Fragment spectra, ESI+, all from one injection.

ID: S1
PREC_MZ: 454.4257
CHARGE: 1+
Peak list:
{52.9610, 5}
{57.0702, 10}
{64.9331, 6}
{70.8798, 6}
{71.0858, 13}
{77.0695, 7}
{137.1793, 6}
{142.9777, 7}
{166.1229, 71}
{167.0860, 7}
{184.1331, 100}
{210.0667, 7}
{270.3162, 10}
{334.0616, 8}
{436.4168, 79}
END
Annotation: [M+H]+ of C28H55NO3; a weak lead is 10-(octadecylamino)-10-oxodecanoic acid, CCCCCCCCCCCCCCCCCCNC(=O)CCCCCCCCC(=O)O or something close to it. Class: Fatty Acyls.
Ranked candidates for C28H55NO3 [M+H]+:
10-(octadecylamino)-10-oxodecanoic acid, CCCCCCCCCCCCCCCCCCNC(=O)CCCCCCCCC(=O)O 0.68
something else 0.32
Assigned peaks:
m/z 57.0702 C4H9+
m/z 71.0858 C5H11+
m/z 166.1229 C10H16NO+
m/z 184.1331 C10H18NO2+
m/z 270.3162 C18H40N+
m/z 436.4168 C28H54NO2+ loss of H2O

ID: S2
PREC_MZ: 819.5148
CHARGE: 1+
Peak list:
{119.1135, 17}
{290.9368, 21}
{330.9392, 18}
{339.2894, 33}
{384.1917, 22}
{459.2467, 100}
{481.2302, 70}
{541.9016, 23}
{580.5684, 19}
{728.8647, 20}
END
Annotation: Ion formula probably C44H77NaO10P+.

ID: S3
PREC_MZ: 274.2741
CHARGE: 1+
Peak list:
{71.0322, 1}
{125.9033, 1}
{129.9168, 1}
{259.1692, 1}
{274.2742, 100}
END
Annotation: Ion formula probably C16H36NO2+.

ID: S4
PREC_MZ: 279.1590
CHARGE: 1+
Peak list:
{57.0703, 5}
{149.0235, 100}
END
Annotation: Tentatively MEHP, CCCCC(CC)COC(=O)c1ccccc1C(=O)O (C16H22O4, [M+H]+). Class: Benzene and substituted derivatives.
Ranked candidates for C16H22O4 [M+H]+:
MEHP, CCCCC(CC)COC(=O)c1ccccc1C(=O)O 0.65
Octyl hydrogen phthalate, CCCCCCCCOC(=O)c1ccccc1C(=O)O 0.04
something else 0.31
Assigned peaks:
m/z 57.0703 C4H9+
m/z 149.0235 C8H5O3+

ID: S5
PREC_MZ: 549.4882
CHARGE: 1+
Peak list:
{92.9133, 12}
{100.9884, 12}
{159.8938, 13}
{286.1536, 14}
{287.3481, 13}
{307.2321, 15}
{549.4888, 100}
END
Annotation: Composition C35H65O4+; not identified further. This scan alone may not settle the call.

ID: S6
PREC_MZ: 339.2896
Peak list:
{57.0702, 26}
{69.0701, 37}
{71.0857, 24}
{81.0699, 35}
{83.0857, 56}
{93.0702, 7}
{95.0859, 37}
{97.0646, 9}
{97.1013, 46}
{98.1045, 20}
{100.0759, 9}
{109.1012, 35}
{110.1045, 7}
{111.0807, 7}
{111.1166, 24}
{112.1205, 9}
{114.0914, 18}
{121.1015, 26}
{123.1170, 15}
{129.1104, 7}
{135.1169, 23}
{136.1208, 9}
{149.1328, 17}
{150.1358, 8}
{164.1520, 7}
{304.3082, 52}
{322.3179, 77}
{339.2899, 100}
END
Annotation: Composition C21H39O3+; not identified further. Class: Glycerolipids.
Assigned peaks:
m/z 57.0702 C4H9+
m/z 69.0701 C5H9+
m/z 71.0857 C5H11+
m/z 81.0699 C6H9+
m/z 83.0857 C6H11+
m/z 93.0702 C7H9+
m/z 95.0859 C7H11+
m/z 97.0646 C6H9O+
m/z 97.1013 C7H13+
m/z 109.1012 C8H13+
m/z 111.0807 C7H11O+
m/z 111.1166 C8H15+
m/z 121.1015 C9H13+
m/z 123.1170 C9H15+
m/z 135.1169 C10H15+
m/z 149.1328 C11H17+
m/z 339.2899 C21H39O3+ (precursor)

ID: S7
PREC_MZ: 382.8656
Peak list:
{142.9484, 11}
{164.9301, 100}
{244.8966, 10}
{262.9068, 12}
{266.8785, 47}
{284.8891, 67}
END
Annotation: Reads as inorganic or metal-containing ion.

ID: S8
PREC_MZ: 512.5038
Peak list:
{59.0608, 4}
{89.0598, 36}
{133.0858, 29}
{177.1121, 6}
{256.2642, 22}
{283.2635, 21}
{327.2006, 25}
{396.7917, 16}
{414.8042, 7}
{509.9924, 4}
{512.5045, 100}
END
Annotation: Low-mass fragments fit 133.0858 C6H13O3+, 89.0598 C4H9O2+, 59.0608 C2H7N2+. Possible markers: 133.0858 (polyethylene glycol unit), 89.0598 (polyethylene glycol unit).

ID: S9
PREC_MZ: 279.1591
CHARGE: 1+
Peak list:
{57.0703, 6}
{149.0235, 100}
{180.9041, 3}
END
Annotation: Tentatively MEHP, CCCCC(CC)COC(=O)c1ccccc1C(=O)O (C16H22O4, [M+H]+). Class: Benzene and substituted derivatives.
Ranked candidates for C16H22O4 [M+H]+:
MEHP, CCCCC(CC)COC(=O)c1ccccc1C(=O)O 0.65
Octyl hydrogen phthalate, CCCCCCCCOC(=O)c1ccccc1C(=O)O 0.04
something else 0.31
Assigned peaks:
m/z 57.0703 C4H9+
m/z 149.0235 C8H5O3+

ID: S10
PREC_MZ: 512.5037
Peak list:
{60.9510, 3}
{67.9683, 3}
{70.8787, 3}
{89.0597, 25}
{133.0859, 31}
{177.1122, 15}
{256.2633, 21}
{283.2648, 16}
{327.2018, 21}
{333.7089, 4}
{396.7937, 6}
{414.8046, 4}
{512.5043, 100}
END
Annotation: Low-mass fragments fit 133.0859 C6H13O3+, 89.0597 C4H9O2+. Possible markers: 133.0859 (polyethylene glycol unit), 89.0597 (polyethylene glycol unit).

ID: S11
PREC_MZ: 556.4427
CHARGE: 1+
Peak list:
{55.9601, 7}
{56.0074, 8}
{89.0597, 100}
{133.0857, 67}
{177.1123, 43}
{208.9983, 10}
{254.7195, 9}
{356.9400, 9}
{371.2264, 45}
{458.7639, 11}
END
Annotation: Likely Octaethylene glycol monododecyl ether, CCCCCCCCCCCCOCCOCCOCCOCCOCCOCCOCCOCCO or a close isomer (C28H58O9, [M+NH4]+). Class: Organooxygen compounds.
Ranked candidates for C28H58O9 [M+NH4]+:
Octaethylene glycol monododecyl ether, CCCCCCCCCCCCOCCOCCOCCOCCOCCOCCOCCOCCO 0.74
something else 0.26
Assigned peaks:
m/z 89.0597 C4H9O2+
m/z 133.0857 C6H13O3+
m/z 177.1123 C8H17O4+
m/z 371.2264 C16H35O9+

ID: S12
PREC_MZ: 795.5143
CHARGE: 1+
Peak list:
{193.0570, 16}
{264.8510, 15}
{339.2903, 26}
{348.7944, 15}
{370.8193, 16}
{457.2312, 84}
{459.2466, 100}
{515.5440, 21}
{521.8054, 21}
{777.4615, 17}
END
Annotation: Ion formula probably C42H77NaO10P+.

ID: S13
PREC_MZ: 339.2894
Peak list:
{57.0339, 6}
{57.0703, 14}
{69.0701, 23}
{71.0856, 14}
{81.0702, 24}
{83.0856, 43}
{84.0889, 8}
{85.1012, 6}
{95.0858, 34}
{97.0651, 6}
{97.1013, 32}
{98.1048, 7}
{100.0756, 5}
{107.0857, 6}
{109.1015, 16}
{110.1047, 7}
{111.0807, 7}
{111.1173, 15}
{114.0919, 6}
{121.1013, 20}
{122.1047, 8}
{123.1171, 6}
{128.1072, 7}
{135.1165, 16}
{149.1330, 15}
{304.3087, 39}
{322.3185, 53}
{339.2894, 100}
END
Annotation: Composition C21H39O3+; not identified further. Class: Glycerolipids.
Assigned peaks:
m/z 57.0339 C3H5O+
m/z 57.0703 C4H9+
m/z 69.0701 C5H9+
m/z 71.0856 C5H11+
m/z 81.0702 C6H9+
m/z 83.0856 C6H11+
m/z 85.1012 C6H13+
m/z 95.0858 C7H11+
m/z 97.0651 C6H9O+
m/z 97.1013 C7H13+
m/z 107.0857 C8H11+
m/z 109.1015 C8H13+
m/z 111.0807 C7H11O+
m/z 111.1173 C8H15+
m/z 121.1013 C9H13+
m/z 123.1171 C9H15+
m/z 135.1165 C10H15+
m/z 149.1330 C11H17+
m/z 339.2894 C21H39O3+ (precursor)

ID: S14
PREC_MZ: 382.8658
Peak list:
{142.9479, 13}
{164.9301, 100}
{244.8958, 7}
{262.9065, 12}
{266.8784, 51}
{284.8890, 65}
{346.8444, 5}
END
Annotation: Reads as inorganic or metal-containing ion.

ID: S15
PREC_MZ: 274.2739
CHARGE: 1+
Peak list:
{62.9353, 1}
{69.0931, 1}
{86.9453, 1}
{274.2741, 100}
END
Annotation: Ion formula probably C16H36NO2+.

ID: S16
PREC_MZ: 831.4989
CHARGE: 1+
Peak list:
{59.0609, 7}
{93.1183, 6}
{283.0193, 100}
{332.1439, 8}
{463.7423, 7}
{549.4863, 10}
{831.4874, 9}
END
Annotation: Likely formula C41H77O13P ([M+Na]+, ion C41H77NaO13P+). This scan alone may not settle the call.
Assigned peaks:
m/z 283.0193 C6H13NaO9P+

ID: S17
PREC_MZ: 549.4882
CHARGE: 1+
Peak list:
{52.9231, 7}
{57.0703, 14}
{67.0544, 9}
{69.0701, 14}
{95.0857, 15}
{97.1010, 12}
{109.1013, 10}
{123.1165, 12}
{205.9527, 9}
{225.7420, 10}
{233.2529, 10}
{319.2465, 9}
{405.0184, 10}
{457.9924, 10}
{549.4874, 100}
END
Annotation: Ion formula probably C35H65O4+.
Assigned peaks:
m/z 57.0703 C4H9+
m/z 67.0544 C5H7+
m/z 69.0701 C5H9+
m/z 95.0857 C7H11+
m/z 97.1010 C7H13+
m/z 109.1013 C8H13+
m/z 123.1165 C9H15+
m/z 549.4874 C35H65O4+ (precursor)

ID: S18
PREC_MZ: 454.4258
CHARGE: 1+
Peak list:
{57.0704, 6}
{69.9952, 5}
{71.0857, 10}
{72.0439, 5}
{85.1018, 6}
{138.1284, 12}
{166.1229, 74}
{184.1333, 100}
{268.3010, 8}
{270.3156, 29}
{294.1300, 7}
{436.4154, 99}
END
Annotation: [M+H]+ of C28H55NO3; a weak lead is 10-(octadecylamino)-10-oxodecanoic acid, CCCCCCCCCCCCCCCCCCNC(=O)CCCCCCCCC(=O)O or something close to it. Class: Fatty Acyls.
Ranked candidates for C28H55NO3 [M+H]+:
10-(octadecylamino)-10-oxodecanoic acid, CCCCCCCCCCCCCCCCCCNC(=O)CCCCCCCCC(=O)O 0.70
something else 0.30
Assigned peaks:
m/z 57.0704 C4H9+
m/z 71.0857 C5H11+
m/z 72.0439 C3H6NO+
m/z 85.1018 C6H13+
m/z 138.1284 C9H16N+
m/z 166.1229 C10H16NO+
m/z 184.1333 C10H18NO2+
m/z 268.3010 C18H38N+
m/z 270.3156 C18H40N+
m/z 436.4154 C28H54NO2+ loss of H2O

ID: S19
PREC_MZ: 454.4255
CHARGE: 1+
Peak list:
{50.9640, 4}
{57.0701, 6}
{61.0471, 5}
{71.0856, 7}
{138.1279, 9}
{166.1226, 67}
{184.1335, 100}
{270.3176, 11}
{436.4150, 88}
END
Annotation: [M+H]+ of C28H55NO3; a weak lead is 10-(octadecylamino)-10-oxodecanoic acid, CCCCCCCCCCCCCCCCCCNC(=O)CCCCCCCCC(=O)O or something close to it. Class: Fatty Acyls.
Ranked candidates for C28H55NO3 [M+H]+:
10-(octadecylamino)-10-oxodecanoic acid, CCCCCCCCCCCCCCCCCCNC(=O)CCCCCCCCC(=O)O 0.70
something else 0.30
Assigned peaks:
m/z 57.0701 C4H9+
m/z 71.0856 C5H11+
m/z 138.1279 C9H16N+
m/z 166.1226 C10H16NO+
m/z 184.1335 C10H18NO2+
m/z 436.4150 C28H54NO2+ loss of H2O

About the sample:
Source: Homo sapiens
Mass spectrometer: Thermo Q Exactive Orbitrap
Preparation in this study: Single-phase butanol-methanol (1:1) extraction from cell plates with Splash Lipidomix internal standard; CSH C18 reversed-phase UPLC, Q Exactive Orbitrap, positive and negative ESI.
Material: LNCaP AI cells
Extract: butanol-methanol (1:1)
Method: positive polarity, reversed-phase C18
Strain: LNCaP AI
Sample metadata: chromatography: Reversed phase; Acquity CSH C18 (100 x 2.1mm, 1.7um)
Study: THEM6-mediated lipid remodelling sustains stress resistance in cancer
